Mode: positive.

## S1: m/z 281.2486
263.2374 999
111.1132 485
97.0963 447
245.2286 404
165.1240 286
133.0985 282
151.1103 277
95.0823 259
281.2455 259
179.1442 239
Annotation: The ion is C18H33O2+. This scan alone may not settle the call. Some main peaks are unassigned, so the spectrum may be mixed. Elutes at 4.5 min.

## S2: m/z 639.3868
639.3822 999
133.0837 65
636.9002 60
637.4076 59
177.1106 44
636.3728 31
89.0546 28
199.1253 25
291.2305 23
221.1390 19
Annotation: No formula scored well. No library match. Elutes at 4.6 min.

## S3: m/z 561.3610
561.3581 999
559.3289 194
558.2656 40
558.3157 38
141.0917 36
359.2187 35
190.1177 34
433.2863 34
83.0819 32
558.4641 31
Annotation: By mass alone: 141.0917 C8H13O2+. No formula scored well. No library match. Elutes at 4.4 min.

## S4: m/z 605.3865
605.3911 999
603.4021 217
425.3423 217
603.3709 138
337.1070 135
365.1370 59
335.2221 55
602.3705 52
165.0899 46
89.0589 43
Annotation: Tentative composition C29H58NaO11+. This ion alone may not settle the call. Elutes at 4.5 min.

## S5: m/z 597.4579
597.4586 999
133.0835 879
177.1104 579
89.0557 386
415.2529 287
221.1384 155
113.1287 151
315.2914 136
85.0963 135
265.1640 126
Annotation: Ion C31H65O10+, likely [M+H]+ of C31H64O10; structure open. Elutes at 4.8 min.

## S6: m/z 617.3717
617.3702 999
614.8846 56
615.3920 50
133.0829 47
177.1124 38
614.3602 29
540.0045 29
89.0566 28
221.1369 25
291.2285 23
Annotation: Tentative composition C28H57O14+. This scan alone may not settle the call. Elutes at 4.6 min.

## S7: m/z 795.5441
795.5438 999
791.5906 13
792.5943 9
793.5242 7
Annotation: Tentative composition C39H80NaO14+. This ion alone may not settle the call. Elutes at 4.8 min.

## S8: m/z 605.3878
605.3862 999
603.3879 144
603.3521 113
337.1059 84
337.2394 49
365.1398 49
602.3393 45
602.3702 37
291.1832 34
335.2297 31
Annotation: Tentative composition C29H58NaO11+. This ion alone may not settle the call. Elutes at 4.4 min.

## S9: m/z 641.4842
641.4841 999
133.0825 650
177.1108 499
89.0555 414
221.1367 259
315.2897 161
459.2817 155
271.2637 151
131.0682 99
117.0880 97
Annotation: Tentative composition C33H69O11+. This scan alone may not settle the call. Elutes at 4.8 min.

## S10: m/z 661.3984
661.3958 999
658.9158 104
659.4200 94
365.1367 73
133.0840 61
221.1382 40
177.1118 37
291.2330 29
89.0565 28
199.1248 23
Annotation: Tentative composition C30H61O15+. Elutes at 4.6 min.

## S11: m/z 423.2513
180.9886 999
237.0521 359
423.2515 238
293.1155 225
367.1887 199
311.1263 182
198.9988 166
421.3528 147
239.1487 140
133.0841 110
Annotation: Likely dibutyl 2-dibutoxyphosphorylbutanedioate, CCCCOC(=O)CC(C(=O)OCCCC)P(=O)(OCCCC)OCCCC (C20H39O7P, [M+H]+). Confidence 0.76. Elutes at 4.9 min.
Candidates for C20H39O7P [M+H]+, with the chance of each: dibutyl 2-dibutoxyphosphorylbutanedioate, CCCCOC(=O)CC(C(=O)OCCCC)P(=O)(OCCCC)OCCCC (0.76); other (0.24)
Peaks: m/z 423.2515 C20H40O7P+ precursor; m/z 367.1887 C16H32O7P+ loss of C4H8; m/z 311.1263 C12H24O7P+; m/z 293.1155 C12H22O6P+; m/z 237.0521 C8H14O6P+; m/z 198.9988 C4H8O7P+; m/z 180.9886 C4H6O6P+; m/z 133.0841 C6H13O3+

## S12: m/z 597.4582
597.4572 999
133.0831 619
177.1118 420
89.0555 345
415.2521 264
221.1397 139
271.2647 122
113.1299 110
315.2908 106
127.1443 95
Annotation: Ion C31H65O10+, likely [M+H]+ of C31H64O10; structure open. Elutes at 4.9 min.

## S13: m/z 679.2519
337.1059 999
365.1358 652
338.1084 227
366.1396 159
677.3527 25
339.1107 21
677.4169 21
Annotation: Candidate ion formulas, none certain: C40H39O10+ (score 0.18, explains 84%). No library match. Elutes at 4.5 min.

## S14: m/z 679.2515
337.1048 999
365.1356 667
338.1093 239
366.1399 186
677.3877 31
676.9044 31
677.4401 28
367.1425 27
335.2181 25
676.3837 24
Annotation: Tentative composition C38H40NaO10+. This ion alone may not settle the call. Confidence 0.57. Elutes at 4.5 min.

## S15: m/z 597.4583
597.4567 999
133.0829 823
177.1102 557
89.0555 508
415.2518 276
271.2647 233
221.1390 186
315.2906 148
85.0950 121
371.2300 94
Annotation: Ion C31H65O10+, likely [M+H]+ of C31H64O10; structure open. Elutes at 4.9 min.

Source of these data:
Organism or sample type: Homo sapiens
Instrument: maXis
Study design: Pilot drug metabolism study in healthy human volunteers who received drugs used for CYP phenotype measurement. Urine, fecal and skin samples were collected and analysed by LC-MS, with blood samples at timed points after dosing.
Material: skin
Clinical group: healthy
Data set: DrugMetabolism
